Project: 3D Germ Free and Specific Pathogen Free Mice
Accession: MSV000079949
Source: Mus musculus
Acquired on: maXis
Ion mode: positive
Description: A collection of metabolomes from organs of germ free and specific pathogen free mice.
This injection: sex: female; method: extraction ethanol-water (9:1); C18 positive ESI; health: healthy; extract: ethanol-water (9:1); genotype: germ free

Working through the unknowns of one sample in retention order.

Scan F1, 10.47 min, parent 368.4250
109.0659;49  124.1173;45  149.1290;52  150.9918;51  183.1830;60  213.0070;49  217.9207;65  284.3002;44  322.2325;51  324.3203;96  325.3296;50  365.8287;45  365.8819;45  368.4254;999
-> Ion formula probably C25H54N+. This scan alone may not settle the call.

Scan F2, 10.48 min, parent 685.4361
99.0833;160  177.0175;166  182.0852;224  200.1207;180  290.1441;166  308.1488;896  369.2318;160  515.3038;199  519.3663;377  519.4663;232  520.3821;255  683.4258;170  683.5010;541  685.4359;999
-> The ion is C42H63NaO4P+. This ion alone may not settle the call.

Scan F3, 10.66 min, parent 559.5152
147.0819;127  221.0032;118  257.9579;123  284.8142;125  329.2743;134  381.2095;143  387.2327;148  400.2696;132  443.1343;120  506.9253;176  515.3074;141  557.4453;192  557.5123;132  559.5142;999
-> Ion formula probably C34H68N2NaO2+. This ion alone may not settle the call. Much of the strong signal is not assigned to this ion.

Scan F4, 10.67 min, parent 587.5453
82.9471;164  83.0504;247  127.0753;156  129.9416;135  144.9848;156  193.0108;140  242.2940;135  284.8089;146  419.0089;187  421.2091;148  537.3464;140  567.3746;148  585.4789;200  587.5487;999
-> Ion formula probably C36H72N2NaO2+. This ion alone may not settle the call. Much of the strong signal is not assigned to this ion.

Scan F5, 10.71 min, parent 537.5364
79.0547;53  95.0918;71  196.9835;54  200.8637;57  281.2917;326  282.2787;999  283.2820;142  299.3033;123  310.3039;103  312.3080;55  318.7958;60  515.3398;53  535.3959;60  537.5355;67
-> Ion formula probably C34H69N2O2+. This scan alone may not settle the call. (p = 0.82).
Structure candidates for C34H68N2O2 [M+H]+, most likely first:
N-[2-(hexadecanoylamino)ethyl]hexadecanamide, CCCCCCCCCCCCCCCC(=O)NCCNC(=O)CCCCCCCCCCCCCCC: 0.27
2-hexyl-N-[2-(2-hexyldecanoylamino)ethyl]decanamide, CCCCCCCCC(CCCCCC)C(=O)NCCNC(=O)C(CCCCCC)CCCCCCCC: 0.05
something else: 0.68

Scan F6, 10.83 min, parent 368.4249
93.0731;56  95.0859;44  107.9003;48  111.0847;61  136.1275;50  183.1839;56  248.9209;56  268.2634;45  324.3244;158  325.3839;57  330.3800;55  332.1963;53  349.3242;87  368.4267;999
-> Ion formula probably C25H54N+.

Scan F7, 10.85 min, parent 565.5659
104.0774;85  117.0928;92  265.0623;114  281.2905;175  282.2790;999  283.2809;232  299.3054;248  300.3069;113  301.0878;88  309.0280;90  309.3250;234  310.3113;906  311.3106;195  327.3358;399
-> [M+H]+ of C36H72N2O2; a weak lead is N-[2-(hexadecanoylamino)ethyl]octadecanamide, CCCCCCCCCCCCCCCCCC(=O)NCCNC(=O)CCCCCCCCCCCCCCC or something close to it. (p = 0.70).
Structure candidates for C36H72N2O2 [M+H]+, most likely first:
N-[2-(hexadecanoylamino)ethyl]octadecanamide, CCCCCCCCCCCCCCCCCC(=O)NCCNC(=O)CCCCCCCCCCCCCCC: 0.70
something else: 0.30

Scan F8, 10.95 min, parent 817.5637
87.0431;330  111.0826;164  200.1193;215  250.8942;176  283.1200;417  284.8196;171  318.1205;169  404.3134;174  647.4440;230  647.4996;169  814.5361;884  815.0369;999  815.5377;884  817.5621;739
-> By mass alone: 87.0431 C4H7O2+.

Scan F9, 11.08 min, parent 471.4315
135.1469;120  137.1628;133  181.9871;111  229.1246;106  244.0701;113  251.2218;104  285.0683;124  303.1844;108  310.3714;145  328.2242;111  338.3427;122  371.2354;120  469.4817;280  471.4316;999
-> No annotation.

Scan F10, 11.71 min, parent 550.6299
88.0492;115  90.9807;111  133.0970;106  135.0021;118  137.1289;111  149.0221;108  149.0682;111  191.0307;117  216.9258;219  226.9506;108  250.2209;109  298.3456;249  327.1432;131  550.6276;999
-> Ion formula probably C38H80N+. Much of the strong signal is not assigned to this ion.

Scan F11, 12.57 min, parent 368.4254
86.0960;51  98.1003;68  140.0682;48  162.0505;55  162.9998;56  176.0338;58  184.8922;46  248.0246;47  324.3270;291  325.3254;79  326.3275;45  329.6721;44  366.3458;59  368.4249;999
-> Ion formula probably C25H54N+. This scan alone may not settle the call.

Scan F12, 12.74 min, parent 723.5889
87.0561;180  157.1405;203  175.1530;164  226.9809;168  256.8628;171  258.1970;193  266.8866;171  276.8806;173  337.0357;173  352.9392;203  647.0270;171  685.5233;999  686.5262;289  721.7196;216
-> By mass alone: 87.0561 C3H7N2O+.

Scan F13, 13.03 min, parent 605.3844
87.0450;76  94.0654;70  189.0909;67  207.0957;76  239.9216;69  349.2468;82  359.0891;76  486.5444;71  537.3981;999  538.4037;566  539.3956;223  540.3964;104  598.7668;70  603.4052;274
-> By mass alone: 94.0654 C6H8N+, 87.0450 C4H7O2+.

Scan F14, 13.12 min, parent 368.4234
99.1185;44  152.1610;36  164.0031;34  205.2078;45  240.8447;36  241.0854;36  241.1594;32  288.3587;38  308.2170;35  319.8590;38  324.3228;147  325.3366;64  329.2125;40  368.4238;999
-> Ion formula probably C25H54N+. This scan alone may not settle the call.

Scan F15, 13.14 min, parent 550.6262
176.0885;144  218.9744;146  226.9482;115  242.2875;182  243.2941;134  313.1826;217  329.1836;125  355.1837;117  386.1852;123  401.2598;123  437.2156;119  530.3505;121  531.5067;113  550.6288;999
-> Ion formula probably C38H80N+. This scan alone may not settle the call. Much of the strong signal is not assigned to this ion.

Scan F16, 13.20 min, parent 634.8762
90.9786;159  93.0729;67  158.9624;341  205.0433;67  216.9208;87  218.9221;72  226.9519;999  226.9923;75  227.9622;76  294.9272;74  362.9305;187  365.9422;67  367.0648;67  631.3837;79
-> Likely inorganic or metal-containing ion. This scan alone may not settle the call. (p = 0.78)

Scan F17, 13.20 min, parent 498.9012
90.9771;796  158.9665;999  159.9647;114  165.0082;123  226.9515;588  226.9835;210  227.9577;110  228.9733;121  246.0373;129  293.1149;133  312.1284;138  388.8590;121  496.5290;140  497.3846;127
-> Likely inorganic or metal-containing ion. (p = 0.65)

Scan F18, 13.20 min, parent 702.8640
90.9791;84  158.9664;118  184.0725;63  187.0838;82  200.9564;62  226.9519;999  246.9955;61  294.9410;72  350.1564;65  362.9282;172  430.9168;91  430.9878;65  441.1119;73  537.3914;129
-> Reads as salt cluster ion (C10H6O16F6Na9+). This scan alone may not settle the call. (p = 0.89)

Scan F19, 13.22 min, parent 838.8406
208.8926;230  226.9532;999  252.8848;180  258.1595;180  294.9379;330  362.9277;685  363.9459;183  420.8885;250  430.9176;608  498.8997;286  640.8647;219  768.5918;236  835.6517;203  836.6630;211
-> Reads as salt cluster ion (C12H12O24Na13+). This scan alone may not settle the call. (p = 0.69)
